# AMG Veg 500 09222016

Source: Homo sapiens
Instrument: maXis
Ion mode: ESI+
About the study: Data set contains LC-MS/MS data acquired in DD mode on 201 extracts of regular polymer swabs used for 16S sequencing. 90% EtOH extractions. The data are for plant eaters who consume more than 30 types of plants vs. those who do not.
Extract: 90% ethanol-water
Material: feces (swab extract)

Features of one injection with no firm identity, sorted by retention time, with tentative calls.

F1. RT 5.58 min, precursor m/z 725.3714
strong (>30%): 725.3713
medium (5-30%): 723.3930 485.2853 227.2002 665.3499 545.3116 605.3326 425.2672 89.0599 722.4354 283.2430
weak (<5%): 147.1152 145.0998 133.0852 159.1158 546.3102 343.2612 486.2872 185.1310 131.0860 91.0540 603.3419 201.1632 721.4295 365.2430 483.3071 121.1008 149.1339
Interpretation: By mass alone: 159.1158 C12H15+, 145.0998 C11H13+, 133.0852 C6H13O3+, 121.1008 C9H13+, 91.0540 C7H7+, 89.0599 C4H9O2+.

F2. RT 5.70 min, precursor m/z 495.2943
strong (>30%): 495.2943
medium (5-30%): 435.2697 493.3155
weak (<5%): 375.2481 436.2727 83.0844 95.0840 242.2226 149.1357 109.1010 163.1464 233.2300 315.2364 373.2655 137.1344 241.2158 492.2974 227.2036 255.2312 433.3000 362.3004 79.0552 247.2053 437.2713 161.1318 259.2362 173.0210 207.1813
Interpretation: By mass alone: 161.1318 C12H17+, 109.1010 C8H13+.

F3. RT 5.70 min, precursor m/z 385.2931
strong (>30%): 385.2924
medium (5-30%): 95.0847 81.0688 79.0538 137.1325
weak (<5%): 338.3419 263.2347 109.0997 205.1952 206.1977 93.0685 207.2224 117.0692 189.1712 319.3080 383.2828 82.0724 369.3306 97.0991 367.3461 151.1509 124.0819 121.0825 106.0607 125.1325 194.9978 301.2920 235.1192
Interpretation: Ranked ion formulas (unconfirmed): C22H41O5+ 0.12. By mass alone: 117.0692 C9H9+, 95.0847 C7H11+, 81.0688 C6H9+, 79.0538 C6H7+.

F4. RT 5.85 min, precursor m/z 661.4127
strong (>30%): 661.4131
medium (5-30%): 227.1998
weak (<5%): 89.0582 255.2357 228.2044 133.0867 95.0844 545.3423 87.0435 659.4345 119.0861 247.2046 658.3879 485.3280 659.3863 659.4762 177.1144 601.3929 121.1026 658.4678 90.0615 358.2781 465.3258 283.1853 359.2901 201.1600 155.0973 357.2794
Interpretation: Best ion formula, uncertain: C32H62NaO12+. Estimated probability 0.50.
Peaks:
- 87.0435 = C4H7O2+
- 95.0844 = C7H11+
- 227.1998 = C14H27O2+
- 247.2046 = C17H27O+
- 359.2901 = C22H40NaO2+
- 485.3280 = C23H49O10+
- 601.3929 = C32H57O10+ loss of H5NaO2
- 661.4131 = precursor

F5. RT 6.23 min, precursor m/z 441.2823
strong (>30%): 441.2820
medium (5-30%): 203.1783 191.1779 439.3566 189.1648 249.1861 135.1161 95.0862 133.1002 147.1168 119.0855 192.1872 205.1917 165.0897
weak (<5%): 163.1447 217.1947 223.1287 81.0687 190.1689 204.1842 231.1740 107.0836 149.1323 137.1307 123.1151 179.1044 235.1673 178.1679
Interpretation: By mass alone: 149.1323 C11H17+, 135.1161 C10H15+, 133.1002 C10H13+, 119.0855 C9H11+.

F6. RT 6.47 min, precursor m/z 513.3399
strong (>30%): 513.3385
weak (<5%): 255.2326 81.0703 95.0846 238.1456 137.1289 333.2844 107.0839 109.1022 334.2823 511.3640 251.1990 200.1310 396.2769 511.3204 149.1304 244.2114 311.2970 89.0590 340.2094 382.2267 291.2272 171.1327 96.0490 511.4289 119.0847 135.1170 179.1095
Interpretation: Best ion formula, uncertain: C28H49O8+. This scan alone may not settle the call.

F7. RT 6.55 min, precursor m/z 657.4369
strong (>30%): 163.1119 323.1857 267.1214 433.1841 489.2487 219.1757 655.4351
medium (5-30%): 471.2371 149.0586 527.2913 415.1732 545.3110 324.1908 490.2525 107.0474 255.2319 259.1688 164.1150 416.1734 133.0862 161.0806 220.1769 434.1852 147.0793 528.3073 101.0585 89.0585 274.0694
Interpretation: Best ion formula, uncertain: C39H61O8+. This scan alone may not settle the call.

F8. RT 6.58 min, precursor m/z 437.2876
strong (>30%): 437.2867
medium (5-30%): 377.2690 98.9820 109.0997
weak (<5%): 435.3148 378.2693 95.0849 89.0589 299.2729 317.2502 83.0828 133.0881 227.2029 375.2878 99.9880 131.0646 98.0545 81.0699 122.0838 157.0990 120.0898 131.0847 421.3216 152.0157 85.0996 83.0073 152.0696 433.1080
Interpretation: Best ion formula, uncertain: C23H42NaO6+. This scan alone may not settle the call.

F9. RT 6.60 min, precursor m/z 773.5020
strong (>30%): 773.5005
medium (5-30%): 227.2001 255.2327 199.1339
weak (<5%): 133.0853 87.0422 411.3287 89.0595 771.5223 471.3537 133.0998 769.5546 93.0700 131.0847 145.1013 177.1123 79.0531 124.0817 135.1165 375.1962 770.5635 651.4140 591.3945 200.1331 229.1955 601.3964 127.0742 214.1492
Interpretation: By mass alone: 135.1165 C10H15+, 133.0853 C6H13O3+, 131.0847 C10H11+, 93.0700 C7H9+, 89.0595 C4H9O2+.

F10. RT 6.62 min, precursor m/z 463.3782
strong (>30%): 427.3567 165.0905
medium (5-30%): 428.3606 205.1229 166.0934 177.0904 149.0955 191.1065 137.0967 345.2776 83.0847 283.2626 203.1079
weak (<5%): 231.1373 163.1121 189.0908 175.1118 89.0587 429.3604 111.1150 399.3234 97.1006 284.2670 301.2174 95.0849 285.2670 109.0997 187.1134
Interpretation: Composition C29H51O4+; not identified further.

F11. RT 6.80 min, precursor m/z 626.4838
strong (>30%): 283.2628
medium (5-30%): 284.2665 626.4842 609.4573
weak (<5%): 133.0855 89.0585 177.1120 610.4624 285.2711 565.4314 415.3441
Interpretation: [M+NH4]+ of C32H64O10; a weak lead is CCCCCCCCCCCCCCCC(=O)OCCOCCOCCOCCOCCOCCOCCOCCO or something close to it. Estimated probability 0.69.
Peaks:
- 283.2628 = C18H35O2+
- 626.4842 = precursor
Structure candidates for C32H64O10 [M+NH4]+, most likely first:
- CCCCCCCCCCCCCCCC(=O)OCCOCCOCCOCCOCCOCCOCCOCCO (0.69)
- something else (0.31)

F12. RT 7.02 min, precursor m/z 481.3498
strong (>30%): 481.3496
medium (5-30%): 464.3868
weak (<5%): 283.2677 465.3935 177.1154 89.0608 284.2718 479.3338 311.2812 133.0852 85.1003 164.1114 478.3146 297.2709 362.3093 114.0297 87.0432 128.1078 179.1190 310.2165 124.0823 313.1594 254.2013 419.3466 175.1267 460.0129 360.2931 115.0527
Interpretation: Best ion formula, uncertain: C26H50NaO6+. Another ion of the same compound would help confirm this.

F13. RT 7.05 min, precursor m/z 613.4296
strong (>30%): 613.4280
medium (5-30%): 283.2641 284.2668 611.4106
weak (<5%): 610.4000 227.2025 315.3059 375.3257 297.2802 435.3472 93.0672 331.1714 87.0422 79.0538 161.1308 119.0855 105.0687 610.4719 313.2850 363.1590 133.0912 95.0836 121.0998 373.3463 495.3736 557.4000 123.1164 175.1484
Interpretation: Composition C32H62NaO9+; not identified further. This scan alone may not settle the call.

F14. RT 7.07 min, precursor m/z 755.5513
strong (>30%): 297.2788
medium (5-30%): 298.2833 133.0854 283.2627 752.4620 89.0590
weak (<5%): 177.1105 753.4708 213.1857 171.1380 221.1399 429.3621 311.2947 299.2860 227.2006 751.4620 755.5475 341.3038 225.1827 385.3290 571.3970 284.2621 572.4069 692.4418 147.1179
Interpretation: By mass alone: 133.0854 C6H13O3+, 89.0590 C4H9O2+.

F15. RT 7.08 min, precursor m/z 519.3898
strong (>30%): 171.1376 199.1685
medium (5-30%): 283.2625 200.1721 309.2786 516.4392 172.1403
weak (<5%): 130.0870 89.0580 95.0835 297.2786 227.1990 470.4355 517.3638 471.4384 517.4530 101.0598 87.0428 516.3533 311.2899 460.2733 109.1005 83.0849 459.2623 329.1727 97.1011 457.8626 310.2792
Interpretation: Best ion formula, uncertain: C28H55O8+. Another ion of the same compound would help confirm this. Estimated probability 0.57.
Peaks:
- 171.1376 = C10H19O2+
- 199.1685 = C12H23O2+
- 283.2625 = C18H35O2+
